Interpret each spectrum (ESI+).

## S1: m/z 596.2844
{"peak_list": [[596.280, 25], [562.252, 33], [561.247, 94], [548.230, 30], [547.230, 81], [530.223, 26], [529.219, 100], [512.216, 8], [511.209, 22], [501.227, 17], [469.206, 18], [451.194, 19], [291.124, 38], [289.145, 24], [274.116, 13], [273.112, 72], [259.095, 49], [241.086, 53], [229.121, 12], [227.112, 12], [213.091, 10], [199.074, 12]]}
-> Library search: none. Tentative formulas, best first: C33H42NO9+ 0.20. Precursor loses H2O + NH3 to 561.247. Retention 2.5 min.

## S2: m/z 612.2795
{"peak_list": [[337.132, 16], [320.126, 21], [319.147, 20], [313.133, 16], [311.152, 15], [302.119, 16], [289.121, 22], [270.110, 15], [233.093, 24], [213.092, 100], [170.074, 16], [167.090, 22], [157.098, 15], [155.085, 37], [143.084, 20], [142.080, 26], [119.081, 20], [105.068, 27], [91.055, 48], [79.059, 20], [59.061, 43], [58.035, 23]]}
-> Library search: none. No confident formula. By mass alone: 119.081 C4H11N2O2+, 91.055 C7H7+, 59.061 C2H7N2+. Often a marker: 91.055 (benzyl or tropylium); isomers are possible. Retention 2.9 min.

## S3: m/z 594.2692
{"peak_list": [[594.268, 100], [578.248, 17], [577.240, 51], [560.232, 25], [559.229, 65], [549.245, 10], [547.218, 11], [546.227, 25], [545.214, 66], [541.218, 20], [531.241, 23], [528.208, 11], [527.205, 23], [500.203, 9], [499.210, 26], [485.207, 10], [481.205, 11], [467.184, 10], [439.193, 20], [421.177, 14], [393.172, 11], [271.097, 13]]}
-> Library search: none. Tentative formulas, best first: C34H44NO4S2+ 0.19; C28H40N3O11+ 0.09. Precursor loses NH3 to 577.240. Retention 3.4 min.

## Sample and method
Organism: Sarcandra glabra
MS platform: 6520B Q-TOF LC/MS
Preparation in this study: Purified compound standards analysed by LC-MS/MS on an Agilent 6520B Q-TOF in positive ion mode.
Material: lindenane sesquiterpenoid standard, formula C33H38O8
Run type: standard
Data set: Lindenane sesquiterpenoids from Sarcandra glabra
